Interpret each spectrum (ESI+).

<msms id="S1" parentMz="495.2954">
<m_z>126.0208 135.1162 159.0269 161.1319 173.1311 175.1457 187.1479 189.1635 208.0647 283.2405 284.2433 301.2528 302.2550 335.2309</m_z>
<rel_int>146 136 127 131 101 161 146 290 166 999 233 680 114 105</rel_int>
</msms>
C27H43O8+; most likely C27H42O8 as [M+H]+. No structure assigned. Class: Steroids and steroid derivatives. Retention time: 4.1 min.
Structure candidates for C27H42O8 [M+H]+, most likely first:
- CC(=O)C1CCC2C3CCC4CC(OC5OC(C(=O)O)C(O)C(O)C5O)CCC4(C)C3CCC12C (in silico), p=0.19
- none of these, p=0.81
Fragment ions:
- 135.1162 = C10H15+
- 159.0269 = C6H7O5+
- 161.1319 = C12H17+
- 173.1311 = C13H17+
- 187.1479 = C14H19+
- 189.1635 = C14H21+
- 283.2405 = C21H31+
- 301.2528 = C21H33O+

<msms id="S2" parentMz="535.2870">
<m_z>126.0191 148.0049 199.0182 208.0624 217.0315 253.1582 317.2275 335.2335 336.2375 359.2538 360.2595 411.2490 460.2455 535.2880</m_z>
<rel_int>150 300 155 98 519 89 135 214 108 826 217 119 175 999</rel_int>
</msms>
Tentative composition C27H44NaO9+. Retention time: 4.1 min.
Fragment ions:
- 317.2275 = C24H29+
- 359.2538 = C21H36NaO3+
- 535.2880 = C27H44NaO9+ precursor

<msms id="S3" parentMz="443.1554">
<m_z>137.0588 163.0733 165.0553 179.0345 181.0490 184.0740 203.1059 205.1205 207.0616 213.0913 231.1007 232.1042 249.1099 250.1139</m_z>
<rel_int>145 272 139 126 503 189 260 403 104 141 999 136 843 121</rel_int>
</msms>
Tentative composition C20H27O11+. Retention time: 3.4 min.
Fragment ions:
- 137.0588 = C8H9O2+
- 163.0733 = C10H11O2+
- 165.0553 = C9H9O3+
- 179.0345 = C9H7O4+
- 181.0490 = C9H9O4+
- 203.1059 = C13H15O2+
- 205.1205 = C13H17O2+
- 213.0913 = C14H13O2+
- 231.1007 = C14H15O3+
- 249.1099 = C14H17O4+

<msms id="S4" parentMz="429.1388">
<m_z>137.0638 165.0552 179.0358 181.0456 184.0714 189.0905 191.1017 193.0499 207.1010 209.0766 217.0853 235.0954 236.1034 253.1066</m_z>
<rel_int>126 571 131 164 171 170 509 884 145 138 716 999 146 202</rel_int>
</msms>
Tentative composition C19H25O11+. Retention time: 3.1 min.
Fragment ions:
- 165.0552 = C9H9O3+
- 189.0905 = C12H13O2+
- 193.0499 = C10H9O4+
- 207.1010 = C12H15O3+
- 217.0853 = C13H13O3+
- 235.0954 = C13H15O4+
- 253.1066 = C13H17O5+

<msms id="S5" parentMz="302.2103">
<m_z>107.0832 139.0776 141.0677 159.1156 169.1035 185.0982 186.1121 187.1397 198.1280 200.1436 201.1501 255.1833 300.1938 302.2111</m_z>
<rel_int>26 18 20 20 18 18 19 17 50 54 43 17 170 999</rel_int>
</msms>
Candidate ion formulas, none certain: C19H28NO2+ 0.65. Under C19H28NO2+: fragments: 200.1436 C14H18N+, 198.1280 C14H16N+, 159.1156 C12H15+. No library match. Retention time: 3.9 min.

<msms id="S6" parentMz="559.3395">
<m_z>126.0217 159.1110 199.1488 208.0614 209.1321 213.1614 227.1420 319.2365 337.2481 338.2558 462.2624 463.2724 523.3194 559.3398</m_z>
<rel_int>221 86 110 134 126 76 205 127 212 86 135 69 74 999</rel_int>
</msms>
Neutral losses: 2 H2O to 523.3194. No confident formula. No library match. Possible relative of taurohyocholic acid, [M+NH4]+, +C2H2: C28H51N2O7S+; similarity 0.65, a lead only. Retention time: 3.3 min.

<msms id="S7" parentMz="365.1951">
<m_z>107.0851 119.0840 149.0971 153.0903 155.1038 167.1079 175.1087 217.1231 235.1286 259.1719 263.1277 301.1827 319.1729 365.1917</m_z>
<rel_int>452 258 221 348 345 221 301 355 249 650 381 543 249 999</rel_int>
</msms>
Tentative composition C18H30NaO6+. Another ion of the same compound would help confirm this. Retention time: 4.3 min.
Fragment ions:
- 107.0851 = C8H11+
- 149.0971 = C10H13O+
- 153.0903 = C9H13O2+
- 155.1038 = C7H16NaO2+
- 167.1079 = C10H15O2+
- 175.1087 = C10H16NaO+
- 235.1286 = C12H20NaO3+
- 259.1719 = C17H23O2+
- 365.1917 = C18H30NaO6+ precursor

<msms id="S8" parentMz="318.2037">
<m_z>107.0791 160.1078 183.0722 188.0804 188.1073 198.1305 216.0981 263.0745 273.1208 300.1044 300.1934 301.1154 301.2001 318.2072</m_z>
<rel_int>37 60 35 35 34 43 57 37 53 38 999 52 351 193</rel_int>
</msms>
Tentative composition C14H28N3O5+. A better scan would help confirm this. Retention time: 3.4 min.
Fragment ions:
- 160.1078 = C6H14N3O2+
- 216.0981 = C8H14N3O4+
- 300.1934 = C14H26N3O4+ (loss of H2O)

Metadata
Source given for the study: animalia
Instrument: maXis
Preparation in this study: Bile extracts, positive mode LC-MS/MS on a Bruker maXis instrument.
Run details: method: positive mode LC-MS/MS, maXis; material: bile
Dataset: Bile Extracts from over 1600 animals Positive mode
